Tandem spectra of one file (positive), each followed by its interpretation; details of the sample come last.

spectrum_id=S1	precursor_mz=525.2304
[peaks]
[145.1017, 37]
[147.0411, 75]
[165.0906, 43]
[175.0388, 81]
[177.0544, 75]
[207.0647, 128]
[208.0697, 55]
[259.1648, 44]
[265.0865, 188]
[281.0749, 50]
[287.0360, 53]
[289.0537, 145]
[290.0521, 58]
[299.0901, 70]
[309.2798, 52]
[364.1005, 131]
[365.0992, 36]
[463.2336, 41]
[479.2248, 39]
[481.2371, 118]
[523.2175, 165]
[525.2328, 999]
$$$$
Mass differences fit CH2O2 to 479.2248. Small ions: 145.1017 C11H13+. Eluted at 3.2 min.

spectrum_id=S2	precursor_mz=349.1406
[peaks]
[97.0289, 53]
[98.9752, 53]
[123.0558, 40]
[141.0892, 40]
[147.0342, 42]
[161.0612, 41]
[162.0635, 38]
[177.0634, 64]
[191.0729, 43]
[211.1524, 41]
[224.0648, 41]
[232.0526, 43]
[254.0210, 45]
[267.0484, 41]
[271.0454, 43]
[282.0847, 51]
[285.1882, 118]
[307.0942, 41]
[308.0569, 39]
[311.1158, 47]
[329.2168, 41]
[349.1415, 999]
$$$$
Ion formula probably C20H22NaO4+. This scan alone may not settle the call. Eluted at 3.2 min.

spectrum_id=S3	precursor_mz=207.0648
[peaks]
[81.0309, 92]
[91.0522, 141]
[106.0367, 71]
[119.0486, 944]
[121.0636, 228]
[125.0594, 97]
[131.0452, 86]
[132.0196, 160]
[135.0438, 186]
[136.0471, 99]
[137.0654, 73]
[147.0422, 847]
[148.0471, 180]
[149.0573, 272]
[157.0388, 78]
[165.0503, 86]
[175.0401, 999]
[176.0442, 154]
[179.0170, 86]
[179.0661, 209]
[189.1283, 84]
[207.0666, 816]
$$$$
Mass differences fit C3H2O3 to 121.0636. Small ions: 125.0594 C7H9O2+. Eluted at 3.2 min.

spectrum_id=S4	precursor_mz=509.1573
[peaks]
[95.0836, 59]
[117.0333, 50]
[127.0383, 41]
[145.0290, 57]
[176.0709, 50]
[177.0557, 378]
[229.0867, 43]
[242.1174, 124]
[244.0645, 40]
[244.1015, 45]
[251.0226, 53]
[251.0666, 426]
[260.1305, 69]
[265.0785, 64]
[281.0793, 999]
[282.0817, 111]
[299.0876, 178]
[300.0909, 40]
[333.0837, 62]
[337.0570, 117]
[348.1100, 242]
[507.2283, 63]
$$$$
Ranked ion formulas (unconfirmed): C23H29N2O9S+, score 0.08. Eluted at 3.2 min.

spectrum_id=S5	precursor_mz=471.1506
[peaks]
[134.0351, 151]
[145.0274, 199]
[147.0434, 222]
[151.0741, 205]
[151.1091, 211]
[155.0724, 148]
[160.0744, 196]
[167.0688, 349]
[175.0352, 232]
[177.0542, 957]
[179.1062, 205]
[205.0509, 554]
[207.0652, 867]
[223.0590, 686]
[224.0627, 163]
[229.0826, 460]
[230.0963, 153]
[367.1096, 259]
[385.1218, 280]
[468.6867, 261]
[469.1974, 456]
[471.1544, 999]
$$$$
Mass differences fit C12H20O10 to 147.0434. Eluted at 3.2 min.

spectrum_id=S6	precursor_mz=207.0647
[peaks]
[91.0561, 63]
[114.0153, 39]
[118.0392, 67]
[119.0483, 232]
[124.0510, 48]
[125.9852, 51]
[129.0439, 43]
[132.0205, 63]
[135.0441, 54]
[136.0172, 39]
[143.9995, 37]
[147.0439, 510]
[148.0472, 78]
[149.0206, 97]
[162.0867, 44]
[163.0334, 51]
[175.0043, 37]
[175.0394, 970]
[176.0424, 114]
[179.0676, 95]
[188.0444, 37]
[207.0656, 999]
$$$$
Tentatively Sinapic acid, COc1cc(C=CC(=O)O)cc(OC)c1O (C11H12O5, [M+H-H2O]+). This scan alone may not settle the call. Estimated probability 0.55. Eluted at 3.3 min.
Fragment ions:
119.0483 C8H7O+ (C3H4O3 lost)
135.0441 C8H7O2+ (C3H4O2 lost)
147.0439 C9H7O2+ (C2H4O2 lost)
175.0394 C10H7O3+ (CH4O lost)
207.0656 C11H11O4+ (precursor)
Possible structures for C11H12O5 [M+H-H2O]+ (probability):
Sinapic acid, COc1cc(C=CC(=O)O)cc(OC)c1O: 55%
something else: 45%

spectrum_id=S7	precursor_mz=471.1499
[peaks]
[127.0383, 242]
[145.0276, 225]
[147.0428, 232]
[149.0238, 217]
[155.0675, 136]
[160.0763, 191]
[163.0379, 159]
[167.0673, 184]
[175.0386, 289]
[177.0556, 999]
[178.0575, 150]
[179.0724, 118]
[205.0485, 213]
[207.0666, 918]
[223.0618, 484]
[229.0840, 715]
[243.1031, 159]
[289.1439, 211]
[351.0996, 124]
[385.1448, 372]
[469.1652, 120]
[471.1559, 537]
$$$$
Mass differences fit C12H20O10 to 147.0428. Eluted at 3.3 min.

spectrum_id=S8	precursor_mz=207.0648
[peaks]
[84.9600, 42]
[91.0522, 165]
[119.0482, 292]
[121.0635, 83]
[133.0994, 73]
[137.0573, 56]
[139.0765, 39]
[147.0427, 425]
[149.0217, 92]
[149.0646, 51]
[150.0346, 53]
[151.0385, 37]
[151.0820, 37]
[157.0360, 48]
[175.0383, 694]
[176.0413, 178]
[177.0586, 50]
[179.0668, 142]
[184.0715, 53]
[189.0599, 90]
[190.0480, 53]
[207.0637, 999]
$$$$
[M+H-H2O]+ of C11H12O5, probably Sinapic acid, COc1cc(C=CC(=O)O)cc(OC)c1O. Class: Cinnamic acids and derivatives. This scan alone may not settle the call. Estimated probability 0.79. Eluted at 3.3 min.
Fragment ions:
119.0482 C8H7O+ (C3H4O3 lost)
121.0635 C8H9O+ (C3H2O3 lost)
147.0427 C9H7O2+ coumaroyl acylium
151.0385 C8H7O3+ (C3H4O lost)
175.0383 C10H7O3+ (CH4O lost)
207.0637 C11H11O4+ (precursor)
Possible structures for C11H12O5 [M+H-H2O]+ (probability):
Sinapic acid, COc1cc(C=CC(=O)O)cc(OC)c1O: 79%
something else: 21%

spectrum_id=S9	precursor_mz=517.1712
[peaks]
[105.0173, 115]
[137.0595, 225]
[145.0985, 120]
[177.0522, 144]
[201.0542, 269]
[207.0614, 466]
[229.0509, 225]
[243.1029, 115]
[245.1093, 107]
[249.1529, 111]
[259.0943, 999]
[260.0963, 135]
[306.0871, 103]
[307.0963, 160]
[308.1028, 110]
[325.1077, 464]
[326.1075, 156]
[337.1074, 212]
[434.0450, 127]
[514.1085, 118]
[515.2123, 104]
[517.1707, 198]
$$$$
Ion formula C26H29O11+; adduct and structure open. This scan alone may not settle the call. Estimated probability 0.91. Eluted at 3.3 min.
Fragment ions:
105.0173 C3H5O4+
137.0595 C8H9O2+
201.0542 C12H9O3+
259.0943 C15H15O4+
306.0871 C19H14O4+•
307.0963 C19H15O4+
308.1028 C19H16O4+•
325.1077 C19H17O5+ (C7H12O6 lost)
337.1074 C20H17O5+ (C6H12O6 lost)
517.1707 C26H29O11+ (precursor)

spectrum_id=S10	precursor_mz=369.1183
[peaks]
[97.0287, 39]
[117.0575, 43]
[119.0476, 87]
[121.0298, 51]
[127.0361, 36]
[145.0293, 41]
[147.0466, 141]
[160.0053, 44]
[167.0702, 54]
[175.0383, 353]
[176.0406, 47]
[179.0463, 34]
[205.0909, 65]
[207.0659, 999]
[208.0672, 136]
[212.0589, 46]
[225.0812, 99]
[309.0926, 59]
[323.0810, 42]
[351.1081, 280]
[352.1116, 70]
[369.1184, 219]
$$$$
Ion formula C17H21O9+; adduct and structure open. This scan alone may not settle the call. Eluted at 3.3 min.

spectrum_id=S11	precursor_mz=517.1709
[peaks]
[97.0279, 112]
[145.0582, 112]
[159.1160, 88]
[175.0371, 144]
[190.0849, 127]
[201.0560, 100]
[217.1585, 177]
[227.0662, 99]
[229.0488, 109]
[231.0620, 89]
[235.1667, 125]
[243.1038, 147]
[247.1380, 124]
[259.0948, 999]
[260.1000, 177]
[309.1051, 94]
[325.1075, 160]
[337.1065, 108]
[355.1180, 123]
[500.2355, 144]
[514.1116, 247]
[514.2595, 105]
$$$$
Ion formula C26H29O11+; adduct and structure open. This scan alone may not settle the call. Estimated probability 0.91. Eluted at 3.3 min.
Fragment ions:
97.0279 C5H5O2+
159.1160 C12H15+
217.1585 C15H21O+
229.0488 C13H9O4+
259.0948 C15H15O4+
325.1075 C19H17O5+ (C7H12O6 lost)
337.1065 C20H17O5+ (C6H12O6 lost)
355.1180 C20H19O6+ (C6H10O5 lost)

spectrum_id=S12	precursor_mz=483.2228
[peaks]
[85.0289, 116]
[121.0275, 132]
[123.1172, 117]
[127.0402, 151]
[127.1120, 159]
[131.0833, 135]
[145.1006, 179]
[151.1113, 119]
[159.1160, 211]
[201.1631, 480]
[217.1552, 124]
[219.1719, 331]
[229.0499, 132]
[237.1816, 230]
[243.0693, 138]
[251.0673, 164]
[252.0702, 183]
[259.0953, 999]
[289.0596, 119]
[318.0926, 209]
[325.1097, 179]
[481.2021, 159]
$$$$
Mass differences fit C12H20O10 to 159.1160. Small ions: 159.1160 C12H15+, 145.1006 C11H13+, 127.1120 C8H15O+, 123.1172 C9H15+, 85.0289 C4H5O2+. Eluted at 3.3 min.

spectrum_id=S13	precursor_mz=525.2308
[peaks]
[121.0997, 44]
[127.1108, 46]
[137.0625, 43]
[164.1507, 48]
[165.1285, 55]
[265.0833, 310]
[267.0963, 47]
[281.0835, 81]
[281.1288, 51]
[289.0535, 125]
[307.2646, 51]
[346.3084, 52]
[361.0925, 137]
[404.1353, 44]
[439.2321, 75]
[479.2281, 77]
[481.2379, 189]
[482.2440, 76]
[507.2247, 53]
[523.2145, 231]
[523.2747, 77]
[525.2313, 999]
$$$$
Ion formula probably C24H38NaO11+. This scan alone may not settle the call. Eluted at 3.4 min.

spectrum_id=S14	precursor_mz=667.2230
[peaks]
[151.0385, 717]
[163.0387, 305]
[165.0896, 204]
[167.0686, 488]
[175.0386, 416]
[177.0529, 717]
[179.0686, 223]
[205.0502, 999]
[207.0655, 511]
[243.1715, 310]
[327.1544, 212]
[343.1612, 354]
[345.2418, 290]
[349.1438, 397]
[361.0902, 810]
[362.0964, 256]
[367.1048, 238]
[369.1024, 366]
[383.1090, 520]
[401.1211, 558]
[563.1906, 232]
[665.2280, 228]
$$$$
Ion C31H39O16+, likely [M+H]+ of C31H38O16; structure open. Estimated probability 0.74. Eluted at 3.4 min.
Fragment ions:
151.0385 C8H7O3+
163.0387 C9H7O3+
165.0896 C10H13O2+
175.0386 C10H7O3+
179.0686 C10H11O3+
207.0655 C11H11O4+
345.2418 C22H33O3+
349.1438 C22H21O4+
361.0902 C18H17O8+
367.1048 C10H23O14+
369.1024 C13H21O12+
383.1090 C21H19O7+
401.1211 C21H21O8+

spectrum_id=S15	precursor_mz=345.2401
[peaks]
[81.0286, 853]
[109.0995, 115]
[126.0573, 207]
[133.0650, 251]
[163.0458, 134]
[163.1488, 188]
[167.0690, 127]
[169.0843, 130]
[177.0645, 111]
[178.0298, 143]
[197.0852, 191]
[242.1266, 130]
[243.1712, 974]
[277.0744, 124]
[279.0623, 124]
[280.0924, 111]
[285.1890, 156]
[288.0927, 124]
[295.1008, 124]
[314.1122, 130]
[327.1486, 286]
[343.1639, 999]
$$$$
Ion formula probably C20H34NaO3+. This scan alone may not settle the call. Some main peaks are unassigned, so the spectrum may be mixed. Eluted at 3.4 min.

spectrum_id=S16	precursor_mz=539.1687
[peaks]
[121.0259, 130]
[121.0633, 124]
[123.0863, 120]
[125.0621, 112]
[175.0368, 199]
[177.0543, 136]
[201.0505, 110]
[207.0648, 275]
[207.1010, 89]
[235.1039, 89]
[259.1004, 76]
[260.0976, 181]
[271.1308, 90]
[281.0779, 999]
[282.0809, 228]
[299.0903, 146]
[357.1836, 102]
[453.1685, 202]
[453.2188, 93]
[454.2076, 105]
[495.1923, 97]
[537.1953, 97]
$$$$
Ion formula C30H28NaO8+; adduct and structure open. This scan alone may not settle the call. Estimated probability 0.93. Eluted at 3.4 min.
Fragment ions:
121.0259 C5H6NaO2+
175.0368 C8H8NaO3+
177.0543 C10H9O3+
201.0505 C10H10NaO3+
207.0648 C11H11O4+
207.1010 C12H15O3+
281.0779 C15H14NaO4+
299.0903 C17H15O5+
357.1836 C25H25O2+ (C5H3NaO6 lost)

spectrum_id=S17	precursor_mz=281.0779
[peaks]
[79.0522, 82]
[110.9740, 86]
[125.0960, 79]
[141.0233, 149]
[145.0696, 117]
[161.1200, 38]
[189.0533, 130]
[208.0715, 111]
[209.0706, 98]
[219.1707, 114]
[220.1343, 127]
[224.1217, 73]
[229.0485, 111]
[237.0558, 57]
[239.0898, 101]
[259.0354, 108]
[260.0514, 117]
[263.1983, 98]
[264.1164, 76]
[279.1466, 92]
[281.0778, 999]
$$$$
Ion formula probably C15H14NaO4+. This scan alone may not settle the call. Eluted at 3.5 min.

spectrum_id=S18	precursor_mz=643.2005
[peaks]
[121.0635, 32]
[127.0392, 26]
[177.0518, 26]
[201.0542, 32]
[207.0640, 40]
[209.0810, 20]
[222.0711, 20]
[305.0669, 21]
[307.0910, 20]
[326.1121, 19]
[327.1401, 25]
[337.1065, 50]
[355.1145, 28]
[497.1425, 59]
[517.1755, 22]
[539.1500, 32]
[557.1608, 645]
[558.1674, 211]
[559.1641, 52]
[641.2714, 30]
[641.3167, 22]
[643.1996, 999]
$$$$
[M+Na]+ of C30H36O14; a weak lead is COc1cc(C2Oc3c(OC)cc(C=CC(=O)OCC4OC(OC(C)(C)C(=O)O)C(O)C(O)C4O)cc3C2CO)ccc1O or something close to it. Class: 2-arylbenzofuran flavonoids. Estimated probability 0.58. Eluted at 3.5 min.
Fragment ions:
121.0635 C8H9O+
127.0392 C6H7O3+
177.0518 C8H10NaO3+
201.0542 C12H9O3+
207.0640 C11H11O4+
337.1065 C20H17O5+
558.1674 C26H31NaO12+•
643.1996 C30H36NaO14+ (precursor)
Possible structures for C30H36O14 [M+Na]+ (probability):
COc1cc(C2Oc3c(OC)cc(C=CC(=O)OCC4OC(OC(C)(C)C(=O)O)C(O)C(O)C4O)cc3C2CO)ccc1O: 58%
something else: 42%

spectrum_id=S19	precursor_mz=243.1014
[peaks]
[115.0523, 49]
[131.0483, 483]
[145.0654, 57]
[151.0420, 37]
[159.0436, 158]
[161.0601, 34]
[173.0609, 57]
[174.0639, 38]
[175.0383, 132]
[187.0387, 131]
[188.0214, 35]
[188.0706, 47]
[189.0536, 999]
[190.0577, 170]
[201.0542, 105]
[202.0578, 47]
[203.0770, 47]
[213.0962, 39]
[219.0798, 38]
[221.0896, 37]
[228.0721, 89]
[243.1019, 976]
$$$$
Ion formula C15H15O3+; adduct and structure open. This scan alone may not settle the call. Estimated probability 0.98. Eluted at 3.5 min.
Fragment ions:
131.0483 C9H7O+ (C6H8O2 lost)
159.0436 C10H7O2+ (C5H8O lost)
175.0383 C10H7O3+ (C5H8 lost)
187.0387 C11H7O3+ (C4H8 lost)
189.0536 C11H9O3+ (C4H6 lost)
201.0542 C12H9O3+ (C3H6 lost)
243.1019 C15H15O3+ (precursor)

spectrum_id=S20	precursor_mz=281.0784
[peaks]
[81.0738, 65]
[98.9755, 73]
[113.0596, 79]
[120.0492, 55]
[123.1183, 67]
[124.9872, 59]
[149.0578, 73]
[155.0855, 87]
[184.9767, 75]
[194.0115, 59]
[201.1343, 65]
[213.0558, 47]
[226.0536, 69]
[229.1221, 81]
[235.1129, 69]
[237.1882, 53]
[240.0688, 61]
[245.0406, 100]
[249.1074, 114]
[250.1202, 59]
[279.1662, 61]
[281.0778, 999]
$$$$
Ion formula probably C15H14NaO4+. This scan alone may not settle the call. Eluted at 3.6 min.

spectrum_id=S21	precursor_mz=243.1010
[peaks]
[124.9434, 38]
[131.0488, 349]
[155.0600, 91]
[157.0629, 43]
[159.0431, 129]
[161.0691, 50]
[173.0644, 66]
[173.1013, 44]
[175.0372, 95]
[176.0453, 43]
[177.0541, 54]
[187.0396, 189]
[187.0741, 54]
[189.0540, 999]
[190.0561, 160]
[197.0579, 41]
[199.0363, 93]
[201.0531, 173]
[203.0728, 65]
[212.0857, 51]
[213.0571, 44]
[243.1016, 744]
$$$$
Ion formula C15H15O3+; adduct and structure open. This scan alone may not settle the call. Estimated probability 0.98. Eluted at 3.6 min.
Fragment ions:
131.0488 C9H7O+ (C6H8O2 lost)
159.0431 C10H7O2+ (C5H8O lost)
177.0541 C10H9O3+ (C5H6 lost)
187.0741 C12H11O2+ (C3H4O lost)
189.0540 C11H9O3+ (C4H6 lost)
197.0579 C13H9O2+ (C2H6O lost)
201.0531 C12H9O3+ (C3H6 lost)
243.1016 C15H15O3+ (precursor)

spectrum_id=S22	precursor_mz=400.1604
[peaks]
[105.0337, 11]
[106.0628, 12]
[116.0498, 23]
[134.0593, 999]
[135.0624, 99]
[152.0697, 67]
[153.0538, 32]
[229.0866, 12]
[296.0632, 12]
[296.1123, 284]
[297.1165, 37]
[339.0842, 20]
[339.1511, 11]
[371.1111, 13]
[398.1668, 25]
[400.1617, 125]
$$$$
Ion formula probably C18H26NO9+. Estimated probability 0.58. Eluted at 3.6 min.
Fragment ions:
134.0593 C8H8NO+
152.0697 C8H10NO2+
296.1123 C14H18NO6+ (C4H8O3 lost)
400.1617 C18H26NO9+ (precursor)
Possible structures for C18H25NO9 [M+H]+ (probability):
CNc1ccccc1C(=O)OCC1OC(OC(C)(C)C(=O)O)C(O)C(O)C1O (in silico): 11%
something else: 89%

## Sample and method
Species: Citrus sinensis
Acquired on: maXis 4G
Preparation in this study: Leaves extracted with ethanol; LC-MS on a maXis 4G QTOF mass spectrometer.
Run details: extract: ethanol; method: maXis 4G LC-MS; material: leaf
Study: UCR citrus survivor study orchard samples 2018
